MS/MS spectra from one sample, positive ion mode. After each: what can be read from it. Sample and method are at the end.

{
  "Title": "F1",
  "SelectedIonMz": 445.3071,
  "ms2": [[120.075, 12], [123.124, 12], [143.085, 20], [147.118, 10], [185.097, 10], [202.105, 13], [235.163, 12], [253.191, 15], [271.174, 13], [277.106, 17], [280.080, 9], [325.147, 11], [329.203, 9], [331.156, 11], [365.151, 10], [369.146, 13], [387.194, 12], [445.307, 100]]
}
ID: By mass alone: 147.118 C11H15+, 143.085 C11H11+. No confident formula. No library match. Eluted at 5.9 min.

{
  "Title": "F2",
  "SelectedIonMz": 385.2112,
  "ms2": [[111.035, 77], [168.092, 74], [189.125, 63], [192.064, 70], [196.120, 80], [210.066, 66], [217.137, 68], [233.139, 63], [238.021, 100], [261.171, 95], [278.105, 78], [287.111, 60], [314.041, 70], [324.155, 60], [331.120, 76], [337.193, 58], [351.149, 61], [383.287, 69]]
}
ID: Ion formula probably C22H29N2O4+. Eluted at 4.0 min.

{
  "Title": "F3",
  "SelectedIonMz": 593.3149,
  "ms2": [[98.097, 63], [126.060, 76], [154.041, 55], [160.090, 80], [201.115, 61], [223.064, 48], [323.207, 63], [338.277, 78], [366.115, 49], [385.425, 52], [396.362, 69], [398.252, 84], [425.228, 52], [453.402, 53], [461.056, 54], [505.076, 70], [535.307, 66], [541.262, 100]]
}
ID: By mass alone: 98.097 C6H12N+. No confident formula. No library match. Eluted at 6.8 min.

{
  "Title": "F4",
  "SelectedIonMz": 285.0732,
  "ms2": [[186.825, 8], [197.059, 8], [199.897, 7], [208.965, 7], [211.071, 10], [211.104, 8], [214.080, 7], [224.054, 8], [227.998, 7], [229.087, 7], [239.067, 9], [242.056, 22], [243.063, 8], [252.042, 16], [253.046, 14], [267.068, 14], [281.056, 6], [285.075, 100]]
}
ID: Precursor loses CH4O to 253.046, C2H2O to 243.063, CH2O2 to 239.067. No confident formula. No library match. Eluted at 6.3 min.

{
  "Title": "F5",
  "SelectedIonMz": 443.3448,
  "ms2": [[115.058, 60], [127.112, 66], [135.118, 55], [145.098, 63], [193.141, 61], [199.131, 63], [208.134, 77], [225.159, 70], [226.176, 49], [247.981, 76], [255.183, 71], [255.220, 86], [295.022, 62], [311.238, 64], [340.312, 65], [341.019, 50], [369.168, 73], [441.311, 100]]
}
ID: By mass alone: 135.118 C10H15+. No confident formula. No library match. Eluted at 7.0 min.

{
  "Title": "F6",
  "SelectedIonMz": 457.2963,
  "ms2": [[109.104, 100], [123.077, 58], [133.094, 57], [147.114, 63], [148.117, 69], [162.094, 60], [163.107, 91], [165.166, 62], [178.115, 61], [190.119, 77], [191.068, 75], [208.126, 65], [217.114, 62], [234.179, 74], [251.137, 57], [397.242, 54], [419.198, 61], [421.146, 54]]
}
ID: Ion formula probably C28H41O5+. A better scan would help confirm this. Eluted at 7.0 min.

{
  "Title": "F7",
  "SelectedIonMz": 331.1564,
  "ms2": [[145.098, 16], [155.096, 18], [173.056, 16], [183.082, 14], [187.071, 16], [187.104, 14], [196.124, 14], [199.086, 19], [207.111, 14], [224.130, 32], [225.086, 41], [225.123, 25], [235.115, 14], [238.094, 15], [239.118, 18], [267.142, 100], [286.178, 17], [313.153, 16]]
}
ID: Ion formula probably C19H23O5+. A better scan would help confirm this. Much of the strong signal is not assigned to this ion. Eluted at 3.6 min.

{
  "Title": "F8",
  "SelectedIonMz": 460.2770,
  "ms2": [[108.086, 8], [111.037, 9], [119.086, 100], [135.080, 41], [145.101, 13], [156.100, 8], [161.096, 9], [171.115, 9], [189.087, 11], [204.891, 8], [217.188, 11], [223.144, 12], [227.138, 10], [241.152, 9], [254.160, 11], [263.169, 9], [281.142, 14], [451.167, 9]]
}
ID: By mass alone: 145.101 C11H13+, 119.086 C9H11+. No confident formula. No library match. Eluted at 5.4 min.

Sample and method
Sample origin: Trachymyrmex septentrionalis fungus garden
MS platform: maXis
Material: fungus garden
Method: C18 UHPLC, maXis Q-TOF ESI
Extract: DCM:MeOH 2:1
Dataset: 20180213 NSF FGA metadata MassIVE
